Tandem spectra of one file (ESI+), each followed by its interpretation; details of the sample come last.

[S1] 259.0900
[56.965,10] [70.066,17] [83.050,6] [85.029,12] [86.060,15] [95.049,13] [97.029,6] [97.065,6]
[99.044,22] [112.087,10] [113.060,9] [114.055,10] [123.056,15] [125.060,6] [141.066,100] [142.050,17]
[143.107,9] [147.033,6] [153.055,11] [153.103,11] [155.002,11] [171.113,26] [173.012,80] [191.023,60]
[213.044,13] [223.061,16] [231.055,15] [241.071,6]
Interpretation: Fragments with one fitting formula: 114.055 C5H8NO2+, 86.060 C4H8NO+, 85.029 C4H5O2+, 70.066 C4H8N+. Commonly read as 70.066 (proline immonium), though other structures fit. Eluted at 29 s.

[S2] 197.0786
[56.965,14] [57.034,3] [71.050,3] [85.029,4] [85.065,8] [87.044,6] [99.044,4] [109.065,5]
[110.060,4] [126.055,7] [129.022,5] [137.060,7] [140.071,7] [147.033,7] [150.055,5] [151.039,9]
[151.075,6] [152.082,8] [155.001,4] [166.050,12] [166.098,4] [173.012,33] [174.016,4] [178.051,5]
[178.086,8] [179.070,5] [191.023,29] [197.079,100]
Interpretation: Best ion formula, uncertain: C8H14NaO4+. This scan alone may not settle the call. Eluted at 29 s.

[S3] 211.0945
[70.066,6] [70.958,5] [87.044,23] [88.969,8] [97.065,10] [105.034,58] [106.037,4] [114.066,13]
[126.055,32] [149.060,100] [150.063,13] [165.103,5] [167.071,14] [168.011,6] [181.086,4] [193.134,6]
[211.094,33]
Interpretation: Ion formula C9H16NaO4+; adduct and structure open. Another ion of the same compound would help confirm this. Eluted at 29 s.

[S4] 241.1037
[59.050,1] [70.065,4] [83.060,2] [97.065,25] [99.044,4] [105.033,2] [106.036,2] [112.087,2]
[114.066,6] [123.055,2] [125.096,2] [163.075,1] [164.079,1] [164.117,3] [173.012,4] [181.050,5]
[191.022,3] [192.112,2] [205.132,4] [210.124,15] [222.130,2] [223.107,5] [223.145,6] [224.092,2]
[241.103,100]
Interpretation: Fragments with one fitting formula: 112.087 C5H10N3+, 59.050 C3H7O+. Eluted at 30 s.

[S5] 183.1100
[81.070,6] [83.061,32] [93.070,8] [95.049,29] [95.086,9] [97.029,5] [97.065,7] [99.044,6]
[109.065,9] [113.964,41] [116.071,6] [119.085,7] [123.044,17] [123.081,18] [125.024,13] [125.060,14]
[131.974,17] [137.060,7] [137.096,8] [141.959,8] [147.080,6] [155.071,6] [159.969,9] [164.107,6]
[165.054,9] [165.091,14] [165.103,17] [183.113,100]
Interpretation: Fragments with one fitting formula: 116.071 C5H10NO2+. Eluted at 30 s.

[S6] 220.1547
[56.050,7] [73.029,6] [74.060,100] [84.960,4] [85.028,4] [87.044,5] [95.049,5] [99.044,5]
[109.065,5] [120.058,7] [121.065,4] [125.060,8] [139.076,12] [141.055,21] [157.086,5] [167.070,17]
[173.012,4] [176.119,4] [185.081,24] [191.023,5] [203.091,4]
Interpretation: Best ion formula, uncertain: C10H22NO4+. Eluted at 30 s.
Peak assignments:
  56.050 C3H6N+
  73.029 C3H5O2+
  74.060 C3H8NO+
  85.028 C4H5O2+
  87.044 C4H7O2+
  95.049 C6H7O+
  99.044 C5H7O2+
  109.065 C7H9O+
  121.065 C8H9O+
  125.060 C7H9O2+
  139.076 C8H11O2+
  157.086 C8H13O3+

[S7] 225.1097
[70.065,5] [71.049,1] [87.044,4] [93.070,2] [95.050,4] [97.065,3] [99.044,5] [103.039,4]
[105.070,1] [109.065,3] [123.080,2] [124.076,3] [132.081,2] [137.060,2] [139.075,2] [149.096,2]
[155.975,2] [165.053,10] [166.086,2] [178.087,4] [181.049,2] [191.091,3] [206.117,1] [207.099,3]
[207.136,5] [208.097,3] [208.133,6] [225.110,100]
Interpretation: Losses from the precursor: H2O to 207.099. Fragments with one fitting formula: 132.081 C9H10N+, 103.039 C4H7O3+, 87.044 C4H7O2+, 70.065 C4H8N+. Commonly read as 70.065 (proline immonium), though other structures fit. Eluted at 30 s.

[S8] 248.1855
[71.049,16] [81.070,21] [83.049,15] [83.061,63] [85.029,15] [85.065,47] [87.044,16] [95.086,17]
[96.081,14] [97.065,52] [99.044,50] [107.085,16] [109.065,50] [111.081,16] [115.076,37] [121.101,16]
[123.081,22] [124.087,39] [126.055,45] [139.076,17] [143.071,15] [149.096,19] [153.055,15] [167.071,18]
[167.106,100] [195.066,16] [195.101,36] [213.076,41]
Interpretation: Best ion formula, uncertain: C12H26NO4+. Eluted at 31 s.
Peak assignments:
  71.049 C4H7O+
  81.070 C6H9+
  83.049 C5H7O+
  85.029 C4H5O2+
  85.065 C5H9O+
  87.044 C4H7O2+
  95.086 C7H11+
  97.065 C6H9O+
  99.044 C5H7O2+
  107.085 C8H11+
  109.065 C7H9O+
  111.081 C7H11O+
  115.076 C6H11O2+
  121.101 C9H13+
  149.096 C10H13O+
  167.106 C10H15O2+

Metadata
Source: Homo sapiens
MS platform: Q Exactive
Method: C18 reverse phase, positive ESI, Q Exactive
Time: day 2
Extract: ethanol-water (9:1)
Material: oral cavity swab
Keywords: SEED, untargeted metabolomics, fecal
